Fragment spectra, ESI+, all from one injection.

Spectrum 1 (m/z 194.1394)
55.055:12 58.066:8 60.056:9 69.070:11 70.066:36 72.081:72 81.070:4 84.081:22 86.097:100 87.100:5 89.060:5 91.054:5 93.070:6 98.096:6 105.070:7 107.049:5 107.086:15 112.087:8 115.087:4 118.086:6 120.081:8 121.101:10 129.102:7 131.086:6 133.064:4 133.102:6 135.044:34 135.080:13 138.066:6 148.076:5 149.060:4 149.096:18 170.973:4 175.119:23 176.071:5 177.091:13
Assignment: By mass alone: 118.086 C5H12NO2+, 89.060 C4H9O2+, 86.097 C5H12N+, 72.081 C4H10N+, 58.066 C3H8N+. Possible markers: 86.097 (leucine or isoleucine immonium). Tentative formulas, best first: C8H20NO4+ 0.10. Elutes at 1.4 min.

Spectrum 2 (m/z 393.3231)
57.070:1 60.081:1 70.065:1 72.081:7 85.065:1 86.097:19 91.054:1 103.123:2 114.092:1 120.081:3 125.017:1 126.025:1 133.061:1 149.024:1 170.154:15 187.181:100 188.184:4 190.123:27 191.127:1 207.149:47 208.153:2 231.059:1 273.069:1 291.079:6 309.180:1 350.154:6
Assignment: By mass alone: 86.097 C5H12N+, 72.081 C4H10N+. Possible markers: 86.097 (leucine or isoleucine immonium). Elutes at 1.0 min.

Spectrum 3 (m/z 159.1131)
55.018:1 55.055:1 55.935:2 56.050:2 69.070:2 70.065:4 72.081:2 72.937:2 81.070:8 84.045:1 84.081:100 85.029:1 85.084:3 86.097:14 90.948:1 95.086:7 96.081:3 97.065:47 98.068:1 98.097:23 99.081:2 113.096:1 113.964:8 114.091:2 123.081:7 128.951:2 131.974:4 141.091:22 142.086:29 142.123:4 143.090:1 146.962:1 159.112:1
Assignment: Ion formula probably C7H15N2O2+. Elutes at 1.2 min.
Peak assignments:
  m/z 81.070 C6H9+ loss of CH6N2O2
  m/z 84.081 C5H10N+ loss of C2H5NO2
  m/z 86.097 C5H12N+ loss of C2H3NO2
  m/z 97.065 C6H9O+ loss of CH6N2O
  m/z 98.097 C6H12N+ loss of CH3NO2
  m/z 142.086 C7H12NO2+ loss of NH3
  m/z 159.112 C7H15N2O2+ (precursor)

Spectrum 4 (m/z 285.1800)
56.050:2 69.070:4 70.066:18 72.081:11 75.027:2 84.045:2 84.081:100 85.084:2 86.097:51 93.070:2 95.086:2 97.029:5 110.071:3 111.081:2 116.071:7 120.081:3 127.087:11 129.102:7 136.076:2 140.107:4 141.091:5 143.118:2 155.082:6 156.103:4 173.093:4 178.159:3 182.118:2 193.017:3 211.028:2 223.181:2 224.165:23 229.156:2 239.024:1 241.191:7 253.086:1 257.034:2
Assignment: By mass alone: 116.071 C5H10NO2+, 97.029 C5H5O2+, 86.097 C5H12N+, 84.081 C5H10N+, 72.081 C4H10N+, 70.066 C4H8N+. Possible markers: 86.097 (leucine or isoleucine immonium), 84.081 (lysine or pipecolate immonium), 70.066 (proline immonium). Tentative formulas, best first: C14H25N2O4+ 0.31. Elutes at 1.2 min.

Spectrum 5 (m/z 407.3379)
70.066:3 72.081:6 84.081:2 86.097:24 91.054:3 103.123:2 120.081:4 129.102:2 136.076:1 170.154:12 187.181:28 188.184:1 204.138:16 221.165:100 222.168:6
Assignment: Tentative formulas, best first: C23H43N4O2+ 0.63. If right, neutral C23H42N4O2, [M+H]+. Under C23H43N4O2+: assigned ions: 221.165 C13H21N2O+, 204.138 C13H18NO+, 187.181 C10H23N2O+, 170.154 C10H20NO+, 86.097 C5H12N+, 72.081 C4H10N+. Elutes at 1.6 min.

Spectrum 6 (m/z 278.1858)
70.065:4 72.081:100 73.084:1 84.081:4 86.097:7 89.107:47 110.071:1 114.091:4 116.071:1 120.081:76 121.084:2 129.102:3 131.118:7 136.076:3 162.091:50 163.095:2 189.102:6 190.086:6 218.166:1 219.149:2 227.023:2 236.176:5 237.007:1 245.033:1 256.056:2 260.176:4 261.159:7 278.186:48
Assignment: Likely 2-acetamido-N-(4-aminobutyl)-3-phenylpropanamide, CC(=O)NC(Cc1ccccc1)C(=O)NCCCCN (C15H23N3O2, [M+H]+). Elutes at 1.6 min.
Candidates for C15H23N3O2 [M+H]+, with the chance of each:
  2-acetamido-N-(4-aminobutyl)-3-phenylpropanamide, CC(=O)NC(Cc1ccccc1)C(=O)NCCCCN: 0.75
  something else: 0.25
Peak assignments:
  m/z 70.065 C4H8N+
  m/z 72.081 C4H10N+
  m/z 84.081 C5H10N+
  m/z 86.097 C5H12N+
  m/z 89.107 C4H13N2+
  m/z 120.081 C8H10N+ phenylalanine immonium
  m/z 131.118 C6H15N2O+
  m/z 162.091 C10H12NO+
  m/z 189.102 C11H13N2O+ loss of C4H11NO
  m/z 190.086 C11H12NO2+ loss of C4H12N2
  m/z 236.176 C13H22N3O+ loss of C2H2O
  m/z 260.176 C15H22N3O+ loss of H2O
  m/z 261.159 C15H21N2O2+ loss of NH3
  m/z 278.186 C15H24N3O2+ (precursor)

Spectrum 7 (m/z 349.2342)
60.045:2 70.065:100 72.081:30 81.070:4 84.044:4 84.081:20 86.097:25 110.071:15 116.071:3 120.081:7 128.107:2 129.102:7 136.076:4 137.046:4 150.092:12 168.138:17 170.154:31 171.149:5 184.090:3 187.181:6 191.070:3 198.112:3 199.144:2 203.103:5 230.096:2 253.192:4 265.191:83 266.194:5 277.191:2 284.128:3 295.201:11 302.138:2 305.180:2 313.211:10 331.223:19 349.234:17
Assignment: Ion formula probably C16H33N2O6+. This ion alone may not settle the call. Elutes at 1.5 min.
Peak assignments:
  m/z 70.065 C4H8N+
  m/z 72.081 C4H10N+
  m/z 84.081 C5H10N+
  m/z 86.097 C5H12N+
  m/z 120.081 C8H10N+
  m/z 129.102 C6H13N2O+
  m/z 150.092 C9H12NO+
  m/z 168.138 C10H18NO+
  m/z 170.154 C10H20NO+
  m/z 171.149 C9H19N2O+
  m/z 187.181 C10H23N2O+
  m/z 203.103 C8H15N2O4+
  m/z 265.191 C15H25N2O2+ loss of CH8O4
  m/z 295.201 C16H27N2O3+ loss of 3 H2O
  m/z 313.211 C16H29N2O4+ loss of 2 H2O
  m/z 331.223 C16H31N2O5+ loss of H2O
  m/z 349.234 C16H33N2O6+ (precursor)

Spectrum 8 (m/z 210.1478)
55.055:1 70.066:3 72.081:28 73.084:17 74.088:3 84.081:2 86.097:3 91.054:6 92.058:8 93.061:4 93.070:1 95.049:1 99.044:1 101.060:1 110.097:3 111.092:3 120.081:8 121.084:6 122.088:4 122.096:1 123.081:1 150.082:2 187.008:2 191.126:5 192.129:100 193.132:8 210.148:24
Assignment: By mass alone: 120.081 C8H10N+, 91.054 C7H7+, 72.081 C4H10N+. Elutes at 1.2 min.

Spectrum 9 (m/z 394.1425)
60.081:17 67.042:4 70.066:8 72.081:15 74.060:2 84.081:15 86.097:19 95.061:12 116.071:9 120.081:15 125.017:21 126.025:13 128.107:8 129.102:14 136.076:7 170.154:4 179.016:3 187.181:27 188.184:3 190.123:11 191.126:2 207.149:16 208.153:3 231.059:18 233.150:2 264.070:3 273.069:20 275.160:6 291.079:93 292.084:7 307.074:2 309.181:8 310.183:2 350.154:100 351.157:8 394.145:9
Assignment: Precursor loses CO2 to 350.154. Tentative formulas, best first: C18H24N3O5S+ 0.50. If right, neutral C18H23N3O5S, [M+H]+. Under C18H24N3O5S+: assigned ions: 350.154 C17H24N3O3S+, 291.079 C14H15N2O3S+, 273.069 C14H13N2O2S+, 231.059 C12H11N2OS+, 207.149 C12H19N2O+, 190.123 C12H16NO+, 136.076 C8H10NO+, 129.102 C6H13N2O+, 128.107 C7H14NO+, 125.017 C5H5N2S+, 120.081 C8H10N+, 116.071 C5H10NO2+, 95.061 C5H7N2+, 86.097 C5H12N+, 84.081 C5H10N+, 72.081 C4H10N+, 70.066 C4H8N+, 60.081 C3H10N+. Elutes at 1.2 min.

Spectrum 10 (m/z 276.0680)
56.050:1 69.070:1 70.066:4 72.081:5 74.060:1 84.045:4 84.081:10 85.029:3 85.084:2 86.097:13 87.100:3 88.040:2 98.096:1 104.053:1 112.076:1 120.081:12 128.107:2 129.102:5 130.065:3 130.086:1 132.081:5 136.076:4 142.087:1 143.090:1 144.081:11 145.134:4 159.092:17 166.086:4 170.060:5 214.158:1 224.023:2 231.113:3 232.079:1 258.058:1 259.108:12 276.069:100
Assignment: By mass alone: 144.081 C10H10N+, 132.081 C9H10N+, 130.065 C9H8N+, 120.081 C8H10N+, 88.040 C3H6NO2+, 85.029 C4H5O2+, 84.045 C4H6NO+, 74.060 C3H8NO+, 72.081 C4H10N+, 70.066 C4H8N+, 69.070 C5H9+, 56.050 C3H6N+. Possible markers: 130.065 (indole methylene), 120.081 (phenylalanine immonium), 84.045 (glutamate or glutamine fragment). Elutes at 1.3 min.

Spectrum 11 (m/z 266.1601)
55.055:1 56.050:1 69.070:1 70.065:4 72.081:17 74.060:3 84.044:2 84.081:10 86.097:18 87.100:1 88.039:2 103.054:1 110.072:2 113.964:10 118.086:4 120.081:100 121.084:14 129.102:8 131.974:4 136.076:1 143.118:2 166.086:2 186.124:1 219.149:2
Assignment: Ion formula C11H24NO6+; adduct and structure open. A better scan would help confirm this. Elutes at 1.3 min.

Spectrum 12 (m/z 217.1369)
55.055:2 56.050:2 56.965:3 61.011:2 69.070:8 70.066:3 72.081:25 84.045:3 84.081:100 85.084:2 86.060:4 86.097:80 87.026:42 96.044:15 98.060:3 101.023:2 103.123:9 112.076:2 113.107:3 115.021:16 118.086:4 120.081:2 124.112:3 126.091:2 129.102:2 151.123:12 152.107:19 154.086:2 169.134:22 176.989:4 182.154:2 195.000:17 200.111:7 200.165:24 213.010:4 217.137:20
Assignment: Ion C10H21N2OS+, likely [M+H]+ of C10H20N2OS; structure open. Elutes at 1.2 min.
Peak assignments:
  m/z 69.070 C5H9+
  m/z 72.081 C4H10N+
  m/z 84.081 C5H10N+
  m/z 86.097 C5H12N+
  m/z 87.026 C4H7S+
  m/z 96.044 C5H6NO+
  m/z 103.123 C5H15N2+
  m/z 115.021 C5H7OS+
  m/z 151.123 C9H15N2+ loss of CH6OS
  m/z 152.107 C9H14NO+ loss of CH7NS
  m/z 169.134 C9H17N2O+ loss of CH4S
  m/z 200.111 C10H18NOS+ loss of NH3
  m/z 217.137 C10H21N2OS+ (precursor)

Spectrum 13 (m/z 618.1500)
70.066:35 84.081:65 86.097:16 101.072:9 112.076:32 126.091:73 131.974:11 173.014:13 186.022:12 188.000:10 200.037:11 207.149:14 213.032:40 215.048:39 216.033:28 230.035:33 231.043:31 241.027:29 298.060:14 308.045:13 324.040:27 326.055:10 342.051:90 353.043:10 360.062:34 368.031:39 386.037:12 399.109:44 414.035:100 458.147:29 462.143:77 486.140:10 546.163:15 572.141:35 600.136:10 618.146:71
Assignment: By mass alone: 101.072 C4H9N2O+, 86.097 C5H12N+, 84.081 C5H10N+, 70.066 C4H8N+. Possible markers: 86.097 (leucine or isoleucine immonium), 84.081 (lysine or pipecolate immonium), 70.066 (proline immonium). Elutes at 1.2 min.

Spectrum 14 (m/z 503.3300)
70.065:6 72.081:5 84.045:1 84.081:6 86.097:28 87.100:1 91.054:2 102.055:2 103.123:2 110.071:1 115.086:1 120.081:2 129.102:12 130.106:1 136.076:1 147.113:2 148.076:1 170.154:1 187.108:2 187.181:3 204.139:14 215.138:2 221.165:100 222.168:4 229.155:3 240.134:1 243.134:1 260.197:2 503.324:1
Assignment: By mass alone: 86.097 C5H12N+, 84.081 C5H10N+, 72.081 C4H10N+, 70.065 C4H8N+. Possible markers: 86.097 (leucine or isoleucine immonium). Tentative formulas, best first: C29H47N2O3S+ 0.22. Elutes at 1.6 min.

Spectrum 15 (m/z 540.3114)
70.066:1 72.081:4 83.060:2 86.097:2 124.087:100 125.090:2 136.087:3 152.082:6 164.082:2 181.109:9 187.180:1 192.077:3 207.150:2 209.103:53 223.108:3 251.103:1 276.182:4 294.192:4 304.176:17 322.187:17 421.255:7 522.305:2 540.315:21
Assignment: Ion C24H42N7O7+, likely [M+H]+ of C24H41N7O7; structure open. Likely class: Polypeptides. Elutes at 1.1 min.
Peak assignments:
  m/z 72.081 C4H10N+
  m/z 124.087 C6H10N3+
  m/z 152.082 C7H10N3O+
  m/z 181.109 C8H13N4O+
  m/z 209.103 C9H13N4O2+
  m/z 421.255 C20H33N6O4+
  m/z 540.315 C24H42N7O7+ (precursor)

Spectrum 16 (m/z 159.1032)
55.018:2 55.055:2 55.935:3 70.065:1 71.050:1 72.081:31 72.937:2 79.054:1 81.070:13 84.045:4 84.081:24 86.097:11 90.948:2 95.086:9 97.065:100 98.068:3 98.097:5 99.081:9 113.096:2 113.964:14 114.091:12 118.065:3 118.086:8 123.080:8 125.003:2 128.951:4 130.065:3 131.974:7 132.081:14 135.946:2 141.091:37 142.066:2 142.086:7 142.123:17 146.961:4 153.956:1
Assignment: By mass alone: 132.081 C9H10N+, 98.097 C6H12N+, 95.086 C7H11+, 84.081 C5H10N+, 81.070 C6H9+. Possible markers: 84.081 (lysine or pipecolate immonium). Elutes at 1.1 min.

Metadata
Source: Homo sapiens
Acquired on: Q Exactive
Material: feces
Extract: ethanol-water (9:1)
Clinical group: healthy
Method: C18 positive ESI, Q Exactive
Dataset: Amerindians UrbanizationGradient
Keywords: feces, urine, skin, urban
Accession: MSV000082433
